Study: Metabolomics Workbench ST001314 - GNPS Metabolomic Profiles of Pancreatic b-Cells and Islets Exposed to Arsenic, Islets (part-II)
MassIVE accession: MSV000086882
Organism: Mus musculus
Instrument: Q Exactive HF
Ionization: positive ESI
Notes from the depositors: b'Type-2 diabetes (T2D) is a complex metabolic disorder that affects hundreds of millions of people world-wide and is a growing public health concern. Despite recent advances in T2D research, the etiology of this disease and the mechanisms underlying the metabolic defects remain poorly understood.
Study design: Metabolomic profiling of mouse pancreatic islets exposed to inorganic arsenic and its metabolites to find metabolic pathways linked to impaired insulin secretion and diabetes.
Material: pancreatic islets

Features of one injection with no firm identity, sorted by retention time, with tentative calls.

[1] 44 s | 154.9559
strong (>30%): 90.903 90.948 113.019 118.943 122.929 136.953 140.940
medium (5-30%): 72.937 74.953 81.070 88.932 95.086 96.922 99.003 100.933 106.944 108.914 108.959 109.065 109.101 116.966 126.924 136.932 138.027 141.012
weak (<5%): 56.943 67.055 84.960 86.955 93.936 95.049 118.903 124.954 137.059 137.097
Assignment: Reads as inorganic or metal-containing ion. Estimated probability 0.80.

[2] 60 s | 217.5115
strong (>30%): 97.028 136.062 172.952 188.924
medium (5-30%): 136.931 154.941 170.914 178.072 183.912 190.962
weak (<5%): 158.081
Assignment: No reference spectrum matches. No confident formula.

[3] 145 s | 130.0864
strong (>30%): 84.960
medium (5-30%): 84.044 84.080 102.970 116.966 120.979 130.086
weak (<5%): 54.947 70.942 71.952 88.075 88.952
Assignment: Fragments: 84.080 C5H10N+, 84.044 C4H6NO+. Tentative composition C6H12NO2+. Some main peaks are unassigned, so the spectrum may be mixed.

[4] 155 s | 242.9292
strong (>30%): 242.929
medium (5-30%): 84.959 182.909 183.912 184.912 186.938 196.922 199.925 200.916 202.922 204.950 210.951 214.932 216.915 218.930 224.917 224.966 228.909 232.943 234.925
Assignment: Reads as inorganic or metal-containing ion. Estimated probability 0.80.

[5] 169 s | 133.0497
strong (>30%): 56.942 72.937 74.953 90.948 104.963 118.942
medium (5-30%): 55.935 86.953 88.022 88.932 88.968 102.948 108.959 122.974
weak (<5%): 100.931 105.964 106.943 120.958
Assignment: Reads as inorganic or metal-containing ion. Estimated probability 0.80.

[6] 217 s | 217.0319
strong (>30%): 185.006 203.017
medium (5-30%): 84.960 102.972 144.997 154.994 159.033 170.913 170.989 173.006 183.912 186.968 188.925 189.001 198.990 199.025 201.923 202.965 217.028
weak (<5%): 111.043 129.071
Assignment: Tentative composition C6H10NaO7+. The call may need more than this one scan. Estimated probability 0.68.
Candidates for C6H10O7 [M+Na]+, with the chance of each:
- 2,3,4,5-tetrahydroxy-6-oxohexanoic acid, O=CC(O)C(O)C(O)C(O)C(=O)O 14%
- something else 86%

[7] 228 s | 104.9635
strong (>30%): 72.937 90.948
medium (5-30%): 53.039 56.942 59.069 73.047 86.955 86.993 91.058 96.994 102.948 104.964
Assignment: Reads as inorganic or metal-containing ion. Estimated probability 0.80.

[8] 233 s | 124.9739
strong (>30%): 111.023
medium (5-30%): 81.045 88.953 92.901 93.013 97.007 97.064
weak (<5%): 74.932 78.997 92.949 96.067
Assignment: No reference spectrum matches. No confident formula. Precursor loses 2 H2O to 88.953.

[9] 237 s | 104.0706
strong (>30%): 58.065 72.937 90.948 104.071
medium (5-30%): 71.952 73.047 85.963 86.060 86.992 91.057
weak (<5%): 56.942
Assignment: Tentatively 2-aminobutyric acid, CCC(N)C(=O)O (C4H9NO2, [M+H]+).

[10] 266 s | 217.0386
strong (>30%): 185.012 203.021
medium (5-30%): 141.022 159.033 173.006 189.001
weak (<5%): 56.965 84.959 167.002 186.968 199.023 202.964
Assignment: Likely calcium adduct ion: CaC7H13O5+. Estimated probability 0.85.

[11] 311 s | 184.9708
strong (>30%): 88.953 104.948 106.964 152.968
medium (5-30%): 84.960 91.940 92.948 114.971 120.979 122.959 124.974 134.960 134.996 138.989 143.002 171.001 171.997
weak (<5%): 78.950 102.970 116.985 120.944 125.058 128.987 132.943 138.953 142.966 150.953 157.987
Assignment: Reads as inorganic or metal-containing ion. Estimated probability 0.65.

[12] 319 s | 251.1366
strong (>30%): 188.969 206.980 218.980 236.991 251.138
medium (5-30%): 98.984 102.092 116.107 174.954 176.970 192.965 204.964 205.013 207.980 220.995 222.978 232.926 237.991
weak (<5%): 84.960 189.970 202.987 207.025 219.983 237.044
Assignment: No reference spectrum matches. No confident formula.

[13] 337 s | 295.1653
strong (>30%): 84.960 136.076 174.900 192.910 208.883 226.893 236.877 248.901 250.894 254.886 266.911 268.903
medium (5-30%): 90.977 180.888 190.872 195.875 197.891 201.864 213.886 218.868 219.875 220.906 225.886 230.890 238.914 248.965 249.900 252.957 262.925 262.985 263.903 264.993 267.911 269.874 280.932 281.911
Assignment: Tentative composition C15H23N2O4+. Some main peaks are unassigned, so the spectrum may be mixed.

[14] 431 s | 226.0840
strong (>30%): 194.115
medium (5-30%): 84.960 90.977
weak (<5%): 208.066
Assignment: Composition C9H17KNO3+; not identified further. Another ion of the same compound would help confirm this. Some main peaks are unassigned, so the spectrum may be mixed.

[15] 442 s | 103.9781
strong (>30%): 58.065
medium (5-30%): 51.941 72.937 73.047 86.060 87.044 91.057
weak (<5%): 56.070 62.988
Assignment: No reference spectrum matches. No confident formula.
